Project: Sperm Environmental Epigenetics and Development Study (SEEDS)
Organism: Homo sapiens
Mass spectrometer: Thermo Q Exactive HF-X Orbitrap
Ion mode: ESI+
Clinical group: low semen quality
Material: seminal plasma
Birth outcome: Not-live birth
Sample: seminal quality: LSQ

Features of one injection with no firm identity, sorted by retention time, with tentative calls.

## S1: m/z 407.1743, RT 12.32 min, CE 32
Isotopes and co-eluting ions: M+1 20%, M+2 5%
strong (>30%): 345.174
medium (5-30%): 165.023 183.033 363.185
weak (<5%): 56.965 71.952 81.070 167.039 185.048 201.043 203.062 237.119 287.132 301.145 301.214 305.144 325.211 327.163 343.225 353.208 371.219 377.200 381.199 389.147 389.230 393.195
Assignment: Neutral losses: CO2 to 363.185. Formula candidates: C19H27N4O4S+ (score 0.22, explains 67%).

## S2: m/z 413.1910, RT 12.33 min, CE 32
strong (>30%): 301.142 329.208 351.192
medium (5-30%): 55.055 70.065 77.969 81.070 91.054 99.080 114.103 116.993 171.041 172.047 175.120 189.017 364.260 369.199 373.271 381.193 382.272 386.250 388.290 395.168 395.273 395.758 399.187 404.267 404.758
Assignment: Small ions: 171.041 C6H7N2O4+, 114.103 C5H12N3+, 99.080 C6H11O+, 91.054 C7H7+, 81.070 C6H9+, 70.065 C4H8N+. Formula candidates: C18H26N6NaO4+ (score 0.10, explains 51%). The spectrum may be mixed.

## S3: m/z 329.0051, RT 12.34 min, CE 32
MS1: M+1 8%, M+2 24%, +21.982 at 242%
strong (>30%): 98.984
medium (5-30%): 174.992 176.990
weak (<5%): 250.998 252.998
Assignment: Best ion formula, uncertain: C9H19Cl3O4P+. What was isolated is the M+2 isotope of that ion.

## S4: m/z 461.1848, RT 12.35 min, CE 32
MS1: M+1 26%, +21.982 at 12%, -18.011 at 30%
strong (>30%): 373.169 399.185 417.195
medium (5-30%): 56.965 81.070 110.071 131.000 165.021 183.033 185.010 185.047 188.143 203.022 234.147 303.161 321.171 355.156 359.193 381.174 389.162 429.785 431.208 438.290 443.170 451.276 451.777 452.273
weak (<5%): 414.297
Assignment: Neutral losses: CO2 to 417.195. Small ions: 110.071 C5H8N3+, 81.070 C6H9+. Formula candidates: C22H29N4O5S+ (score 0.19, explains 77%).

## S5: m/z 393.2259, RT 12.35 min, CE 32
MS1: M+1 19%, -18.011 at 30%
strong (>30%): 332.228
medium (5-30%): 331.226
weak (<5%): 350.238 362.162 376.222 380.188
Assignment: Best ion formula, uncertain: C20H34NaO6+. This scan alone may not settle the call. Some main peaks are unassigned, so the spectrum may be mixed.

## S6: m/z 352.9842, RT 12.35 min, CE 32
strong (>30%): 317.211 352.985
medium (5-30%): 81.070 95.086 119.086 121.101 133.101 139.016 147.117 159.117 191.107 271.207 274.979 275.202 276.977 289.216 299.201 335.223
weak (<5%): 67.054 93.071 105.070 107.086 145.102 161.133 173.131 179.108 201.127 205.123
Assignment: Reads as inorganic or metal-containing ion. This scan alone may not settle the call. The spectrum may be mixed.

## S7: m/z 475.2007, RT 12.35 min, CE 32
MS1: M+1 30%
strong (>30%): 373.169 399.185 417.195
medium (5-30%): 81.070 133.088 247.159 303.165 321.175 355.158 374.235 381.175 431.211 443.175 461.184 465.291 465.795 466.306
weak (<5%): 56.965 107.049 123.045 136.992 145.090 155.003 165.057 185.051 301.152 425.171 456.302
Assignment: Neutral losses: CH4O to 443.175. Small ions: 81.070 C6H9+.

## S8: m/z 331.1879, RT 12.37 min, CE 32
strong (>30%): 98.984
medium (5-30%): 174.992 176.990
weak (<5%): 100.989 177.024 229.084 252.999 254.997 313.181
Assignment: Best ion formula, uncertain: C18H28NaO4+. The spectrum may be mixed.

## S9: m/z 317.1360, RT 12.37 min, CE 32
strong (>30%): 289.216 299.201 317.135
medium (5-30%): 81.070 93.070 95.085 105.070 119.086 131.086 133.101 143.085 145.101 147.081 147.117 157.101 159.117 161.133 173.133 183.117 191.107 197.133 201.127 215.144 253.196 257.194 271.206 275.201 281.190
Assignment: Likely formula C16H22O5 ([M+Na]+, ion C16H22NaO5+). The spectrum may be mixed.
Fragment ions: m/z 81.070 C6H9+; m/z 93.070 C7H9+; m/z 95.085 C7H11+; m/z 105.070 C8H9+; m/z 119.086 C9H11+ loss of C7H11NaO5; m/z 131.086 C10H11+ loss of C6H11NaO5; m/z 133.101 C10H13+ loss of C6H9NaO5; m/z 143.085 C11H11+ loss of C5H11NaO5; m/z 145.101 C11H13+ loss of C5H9NaO5; m/z 147.081 C10H11O+ loss of C6H11NaO4; m/z 147.117 C11H15+ loss of C5H7NaO5; m/z 157.101 C12H13+ loss of C4H9NaO5; m/z 159.117 C12H15+ loss of C4H7NaO5; m/z 161.133 C12H17+ loss of C4H5NaO5; m/z 173.133 C13H17+ loss of C3H5NaO5; m/z 183.117 C14H15+ loss of C2H7NaO5; m/z 191.107 C12H15O2+ loss of C4H7NaO3; m/z 197.133 C15H17+ loss of CH5NaO5; m/z 201.127 C14H17O+ loss of C2H5NaO4; m/z 317.135 C16H22NaO5+ (precursor)

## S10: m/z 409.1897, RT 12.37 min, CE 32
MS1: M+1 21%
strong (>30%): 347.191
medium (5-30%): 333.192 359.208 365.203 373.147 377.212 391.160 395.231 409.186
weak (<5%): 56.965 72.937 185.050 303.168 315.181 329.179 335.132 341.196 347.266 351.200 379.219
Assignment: Formula candidates: C18H35O6P2+ (score 0.19, explains 38%).

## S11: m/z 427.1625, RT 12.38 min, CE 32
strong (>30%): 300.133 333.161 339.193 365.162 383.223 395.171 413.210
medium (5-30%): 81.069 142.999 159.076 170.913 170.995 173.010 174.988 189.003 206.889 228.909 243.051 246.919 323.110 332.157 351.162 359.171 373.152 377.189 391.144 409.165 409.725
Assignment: Small ions: 81.069 C6H9+. The spectrum may be mixed.

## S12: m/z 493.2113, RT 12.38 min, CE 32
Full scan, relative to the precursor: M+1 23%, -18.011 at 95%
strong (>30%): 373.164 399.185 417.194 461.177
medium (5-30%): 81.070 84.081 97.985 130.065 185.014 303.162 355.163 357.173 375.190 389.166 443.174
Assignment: Small ions: 130.065 C9H8N+, 84.081 C5H10N+, 81.070 C6H9+.

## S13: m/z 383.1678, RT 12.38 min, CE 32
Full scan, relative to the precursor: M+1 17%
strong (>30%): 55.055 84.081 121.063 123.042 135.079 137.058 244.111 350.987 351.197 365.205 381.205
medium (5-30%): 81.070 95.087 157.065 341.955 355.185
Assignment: Small ions: 84.081 C5H10N+, 81.070 C6H9+, 55.055 C4H7+.

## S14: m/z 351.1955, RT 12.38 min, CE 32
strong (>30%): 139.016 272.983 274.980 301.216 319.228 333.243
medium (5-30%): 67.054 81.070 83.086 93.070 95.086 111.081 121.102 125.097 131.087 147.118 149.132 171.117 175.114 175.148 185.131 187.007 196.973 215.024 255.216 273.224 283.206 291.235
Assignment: Best ion formula, uncertain: C23H27O3+. This scan alone may not settle the call. The spectrum may be mixed.

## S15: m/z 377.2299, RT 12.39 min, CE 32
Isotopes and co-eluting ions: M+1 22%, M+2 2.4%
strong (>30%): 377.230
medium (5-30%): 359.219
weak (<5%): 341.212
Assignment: [M+Na]+ of C20H34O5; best candidate, uncertain: dinoprost, CCCCCC(O)C=CC1C(O)CC(O)C1CC=CCCCC(=O)O.
Fragment ions: m/z 359.219 C20H32NaO4+ loss of H2O; m/z 377.230 C20H34NaO5+ (precursor)
Structure candidates for C20H34O5 [M+Na]+, most likely first: dinoprost, CCCCCC(O)C=CC1C(O)CC(O)C1CC=CCCCC(=O)O: 0.68; 5-F2c-IsoP, CCCCCC=CCC1C(O)CC(O)C1C=CC(O)CCCC(=O)O: 0.05; CCCCCC1C(=O)CC(O)C1C=CC(O)CCCCCCC(=O)O: 0.04; CCC(O)C=CC1C(O)CC(O)C1CC=CCCCCCCC(=O)O: 0.04; not listed: 0.19
